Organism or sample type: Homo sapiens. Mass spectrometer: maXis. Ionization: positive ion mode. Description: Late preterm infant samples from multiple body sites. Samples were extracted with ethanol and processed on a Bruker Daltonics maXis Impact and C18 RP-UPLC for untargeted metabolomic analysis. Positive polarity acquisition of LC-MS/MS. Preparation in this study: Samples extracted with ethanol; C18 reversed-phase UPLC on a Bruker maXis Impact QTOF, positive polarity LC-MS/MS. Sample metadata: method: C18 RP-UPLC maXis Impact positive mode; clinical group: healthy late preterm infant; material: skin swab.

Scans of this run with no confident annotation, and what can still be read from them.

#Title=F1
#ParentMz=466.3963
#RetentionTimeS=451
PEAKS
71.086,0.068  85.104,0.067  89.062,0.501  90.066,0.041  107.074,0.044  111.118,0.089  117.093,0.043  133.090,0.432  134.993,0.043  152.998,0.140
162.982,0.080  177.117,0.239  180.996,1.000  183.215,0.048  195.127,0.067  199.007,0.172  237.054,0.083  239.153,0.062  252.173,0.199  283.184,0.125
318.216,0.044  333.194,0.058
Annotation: Small ions: 111.118 C8H15+, 71.086 C5H11+.

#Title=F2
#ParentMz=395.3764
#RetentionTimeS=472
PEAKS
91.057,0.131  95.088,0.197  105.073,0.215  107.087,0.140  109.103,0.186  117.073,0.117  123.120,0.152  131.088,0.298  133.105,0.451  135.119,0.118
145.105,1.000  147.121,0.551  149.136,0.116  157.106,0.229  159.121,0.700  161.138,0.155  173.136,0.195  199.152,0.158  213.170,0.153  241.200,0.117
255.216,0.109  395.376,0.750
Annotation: Small ions: 109.103 C8H13+, 107.087 C8H11+.

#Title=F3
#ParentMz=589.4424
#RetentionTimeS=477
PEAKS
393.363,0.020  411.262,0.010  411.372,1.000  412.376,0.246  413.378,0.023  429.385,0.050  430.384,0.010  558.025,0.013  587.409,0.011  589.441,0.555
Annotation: Ranked ion formulas (unconfirmed): C31H61N2O8+ (score 0.10, explains 87%).

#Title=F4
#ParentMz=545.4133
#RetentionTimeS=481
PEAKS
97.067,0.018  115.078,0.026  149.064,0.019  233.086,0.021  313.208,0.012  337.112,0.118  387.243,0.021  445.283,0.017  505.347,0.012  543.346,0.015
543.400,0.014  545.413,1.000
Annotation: Best ion formula, uncertain: C32H58NaO5+. Another ion of the same compound would help confirm this.

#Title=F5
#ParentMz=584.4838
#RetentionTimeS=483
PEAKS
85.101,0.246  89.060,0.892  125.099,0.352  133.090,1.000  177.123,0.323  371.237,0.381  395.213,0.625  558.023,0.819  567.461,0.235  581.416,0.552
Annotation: Losses from the precursor: NH3 to 567.461. Small ions: 89.060 C4H9O2+, 85.101 C6H13+.

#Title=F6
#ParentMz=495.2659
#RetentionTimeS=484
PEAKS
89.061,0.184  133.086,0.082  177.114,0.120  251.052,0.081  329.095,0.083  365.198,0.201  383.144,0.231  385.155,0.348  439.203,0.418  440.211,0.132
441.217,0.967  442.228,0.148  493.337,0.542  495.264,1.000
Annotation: Ion C30H40O4P+, likely [M+H]+ of C30H39O4P; structure open. This scan alone may not settle the call.
Candidates for C30H39O4P [M+H]+, with the chance of each: tris(4-tert-butylphenyl) phosphate, CC(C)(C)c1ccc(OP(=O)(Oc2ccc(C(C)(C)C)cc2)Oc2ccc(C(C)(C)C)cc2)cc1 (0.33); tris[4-(2-methylpropyl)phenyl] phosphate, CC(C)Cc1ccc(OP(=O)(Oc2ccc(CC(C)C)cc2)Oc2ccc(CC(C)C)cc2)cc1 (0.10); other (0.57)
Peaks: 495.264: precursor; 441.217: C26H34O4P+; 439.203: C26H32O4P+; 385.155: C22H26O4P+; 383.144: C22H24O4P+; 329.095: C18H18O4P+

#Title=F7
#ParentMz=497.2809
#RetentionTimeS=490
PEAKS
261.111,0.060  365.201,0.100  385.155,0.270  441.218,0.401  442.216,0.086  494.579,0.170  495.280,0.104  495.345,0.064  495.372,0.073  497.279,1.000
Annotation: [M+Na]+ of C28H43O4P; best candidate, uncertain: bis(2,4-ditert-butylphenyl) hydrogen phosphate, CC(C)(C)c1ccc(OP(=O)(O)Oc2ccc(C(C)(C)C)cc2C(C)(C)C)c(C(C)(C)C)c1. Class: Organic phosphoric acids and derivatives. Another ion of the same compound would help confirm this.
Peaks: 497.279: precursor; 441.218: C24H35NaO4P+; 385.155: C20H27NaO4P+

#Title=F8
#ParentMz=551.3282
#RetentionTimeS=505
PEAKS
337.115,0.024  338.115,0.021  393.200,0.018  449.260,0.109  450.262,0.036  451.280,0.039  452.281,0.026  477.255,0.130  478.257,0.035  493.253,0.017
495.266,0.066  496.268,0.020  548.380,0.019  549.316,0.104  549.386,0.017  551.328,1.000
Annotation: Best ion formula, uncertain: C33H44FN2O4+. This scan alone may not settle the call.
Candidates for C33H43FN2O4 [M+H]+, with the chance of each: Cc1nc2c(cc(C3CCC(C)(C)CC3)n2C)c(-c2cc(F)c3c(c2C)CCCO3)c1C(OC(C)(C)C)C(=O)O (0.27); other (0.73)
Peaks: 551.328: precursor; 495.266: C29H36FN2O4+; 493.253: C29H34FN2O4+; 477.255: C29H34FN2O3+; 452.281: C28H38NO4+; 393.200: C24H26FN2O2+

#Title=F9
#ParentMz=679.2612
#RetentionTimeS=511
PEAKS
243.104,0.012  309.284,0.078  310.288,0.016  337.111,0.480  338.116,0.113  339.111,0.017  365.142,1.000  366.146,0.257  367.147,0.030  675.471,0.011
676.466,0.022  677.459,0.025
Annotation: Ranked ion formulas (unconfirmed): C33H43O15+ (score 0.40, explains 82%).

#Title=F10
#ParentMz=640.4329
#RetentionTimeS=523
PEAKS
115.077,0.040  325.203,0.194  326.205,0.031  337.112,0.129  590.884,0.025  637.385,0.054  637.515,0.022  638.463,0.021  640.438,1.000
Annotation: Ranked ion formulas (unconfirmed): C35H63NO7P+ (score 0.16, explains 63%).

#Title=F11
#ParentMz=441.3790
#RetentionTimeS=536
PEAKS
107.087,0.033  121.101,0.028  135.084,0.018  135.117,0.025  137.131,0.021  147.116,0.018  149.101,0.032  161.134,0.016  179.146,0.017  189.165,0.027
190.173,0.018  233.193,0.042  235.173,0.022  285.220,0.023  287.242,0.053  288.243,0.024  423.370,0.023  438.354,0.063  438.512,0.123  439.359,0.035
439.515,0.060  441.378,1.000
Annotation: Losses from the precursor: H2O to 423.370. Small ions: 107.087 C8H11+.

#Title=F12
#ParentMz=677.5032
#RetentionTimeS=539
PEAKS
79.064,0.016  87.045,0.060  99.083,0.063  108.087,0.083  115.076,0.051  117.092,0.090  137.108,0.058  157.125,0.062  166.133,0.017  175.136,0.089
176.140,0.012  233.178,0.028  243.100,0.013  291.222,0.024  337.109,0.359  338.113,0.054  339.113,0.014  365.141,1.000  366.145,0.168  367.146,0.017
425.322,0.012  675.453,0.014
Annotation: Best ion formula, uncertain: C37H70N2NaO7+. This scan alone may not settle the call.

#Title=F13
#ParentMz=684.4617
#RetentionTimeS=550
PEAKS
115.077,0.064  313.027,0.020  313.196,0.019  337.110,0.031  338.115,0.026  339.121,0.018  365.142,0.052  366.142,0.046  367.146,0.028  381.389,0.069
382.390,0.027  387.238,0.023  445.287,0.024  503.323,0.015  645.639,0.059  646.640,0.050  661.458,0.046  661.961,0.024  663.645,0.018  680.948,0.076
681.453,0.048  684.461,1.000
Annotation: Small ions: 115.077 C6H11O2+.

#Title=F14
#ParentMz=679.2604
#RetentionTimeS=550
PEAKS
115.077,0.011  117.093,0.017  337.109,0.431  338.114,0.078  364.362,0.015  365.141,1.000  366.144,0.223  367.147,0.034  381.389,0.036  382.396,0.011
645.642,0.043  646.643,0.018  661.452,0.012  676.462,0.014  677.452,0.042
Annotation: Ranked ion formulas (unconfirmed): C33H43O15+ (score 0.54, explains 67%). Top candidate: [M+H]+ of C33H42O15.

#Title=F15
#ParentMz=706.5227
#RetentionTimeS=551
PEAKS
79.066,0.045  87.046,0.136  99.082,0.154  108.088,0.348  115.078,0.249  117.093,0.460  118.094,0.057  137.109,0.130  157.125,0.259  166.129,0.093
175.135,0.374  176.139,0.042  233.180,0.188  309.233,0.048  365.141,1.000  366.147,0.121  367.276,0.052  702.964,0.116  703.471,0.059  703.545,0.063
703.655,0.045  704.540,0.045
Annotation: Best ion formula, uncertain: C41H73NO6P+. Another ion of the same compound would help confirm this.
Peaks: 157.125: C9H17O2+; 117.093: C6H13O2+; 99.082: C6H11O+; 87.046: C4H7O2+

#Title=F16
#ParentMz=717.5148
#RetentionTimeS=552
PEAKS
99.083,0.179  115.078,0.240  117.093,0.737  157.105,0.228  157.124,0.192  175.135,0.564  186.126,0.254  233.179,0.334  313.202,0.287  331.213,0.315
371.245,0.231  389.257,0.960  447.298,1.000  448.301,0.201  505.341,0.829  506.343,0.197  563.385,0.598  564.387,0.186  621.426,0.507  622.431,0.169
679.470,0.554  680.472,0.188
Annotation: Small ions: 157.124 C9H17O2+, 117.093 C6H13O2+.

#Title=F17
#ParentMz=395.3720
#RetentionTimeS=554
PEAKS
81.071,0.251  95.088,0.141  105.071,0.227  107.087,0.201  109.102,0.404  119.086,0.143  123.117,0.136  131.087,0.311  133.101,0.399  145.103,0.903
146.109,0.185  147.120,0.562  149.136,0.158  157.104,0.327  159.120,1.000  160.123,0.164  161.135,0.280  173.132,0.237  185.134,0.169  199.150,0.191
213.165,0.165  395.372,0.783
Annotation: Best ion formula, uncertain: C29H47+. Class: Steroids and steroid derivatives. This scan alone may not settle the call.
Candidates, with the chance of each: Ikshusterol, CCC(CCC(C)C1CCC2C3C(O)C=C4CC(O)CCC4(C)C3CCC12C)C(C)C as [M+H-2H2O]+ (0.13); Stigmast-4-ene-3,6-diol, CCC(CCC(C)C1CCC2C3CC(O)C4=CC(O)CCC4(C)C3CCC12C)C(C)C as [M+H-2H2O]+ (0.03); CCC(CCC(C)C1CCC2C3C=CC4=CC=CCC4(C)C3CCC12C)C(C)C as [M+H]+ (0.03); other (0.81)
Peaks: 395.372: precursor; 213.165: C16H21+; 199.150: C15H19+; 185.134: C14H17+; 173.132: C13H17+; 145.103: C11H13+; 133.101: C10H13+; 131.087: C10H11+; 123.117: C9H15+; 119.086: C9H11+; 109.102: C8H13+; 107.087: C8H11+; 105.071: C8H9+; 95.088: C7H11+; 81.071: C6H9+

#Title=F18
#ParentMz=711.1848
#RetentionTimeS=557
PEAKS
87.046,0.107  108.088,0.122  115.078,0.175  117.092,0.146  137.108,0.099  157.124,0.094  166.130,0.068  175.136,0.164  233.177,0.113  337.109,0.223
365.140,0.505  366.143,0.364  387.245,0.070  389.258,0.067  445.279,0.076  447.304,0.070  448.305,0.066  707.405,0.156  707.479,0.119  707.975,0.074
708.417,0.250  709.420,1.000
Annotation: Small ions: 157.124 C9H17O2+, 87.046 C4H7O2+.

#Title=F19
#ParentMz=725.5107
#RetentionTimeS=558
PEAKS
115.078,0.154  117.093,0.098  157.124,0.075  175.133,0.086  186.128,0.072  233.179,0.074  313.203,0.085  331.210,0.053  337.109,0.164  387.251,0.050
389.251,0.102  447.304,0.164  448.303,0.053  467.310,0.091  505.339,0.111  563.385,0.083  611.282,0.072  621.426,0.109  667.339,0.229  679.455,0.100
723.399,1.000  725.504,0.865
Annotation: Best ion formula, uncertain: C41H74O8P+. Another ion of the same compound would help confirm this.

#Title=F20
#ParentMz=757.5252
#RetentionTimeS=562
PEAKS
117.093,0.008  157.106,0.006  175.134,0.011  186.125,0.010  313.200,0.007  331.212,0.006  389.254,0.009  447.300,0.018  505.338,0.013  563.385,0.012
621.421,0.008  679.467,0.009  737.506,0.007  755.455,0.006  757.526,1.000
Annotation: Best ion formula, uncertain: C42H75N2NaO6P+. Another ion of the same compound would help confirm this.
Peaks: 757.526: precursor; 186.125: C11H17NNa+; 175.134: C9H19O3+; 117.093: C6H13O2+

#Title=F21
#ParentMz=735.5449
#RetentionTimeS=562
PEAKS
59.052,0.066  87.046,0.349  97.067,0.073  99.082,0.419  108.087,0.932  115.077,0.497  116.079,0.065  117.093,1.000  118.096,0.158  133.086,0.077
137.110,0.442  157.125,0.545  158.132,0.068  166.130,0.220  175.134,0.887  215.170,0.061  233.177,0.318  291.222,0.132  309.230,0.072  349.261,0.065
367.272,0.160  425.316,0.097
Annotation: Best ion formula, uncertain: C42H76N2O6P+. This scan alone may not settle the call.
Peaks: 117.093: C6H13O2+; 115.077: C6H11O2+; 99.082: C6H11O+; 87.046: C4H7O2+

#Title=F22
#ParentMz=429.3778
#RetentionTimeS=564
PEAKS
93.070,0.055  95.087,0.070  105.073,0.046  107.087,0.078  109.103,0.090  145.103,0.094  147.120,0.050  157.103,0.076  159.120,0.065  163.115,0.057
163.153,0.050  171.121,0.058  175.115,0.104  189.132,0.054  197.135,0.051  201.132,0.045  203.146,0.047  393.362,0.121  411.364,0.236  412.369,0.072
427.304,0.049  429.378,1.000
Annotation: The ion is C29H49O2+. This scan alone may not settle the call.
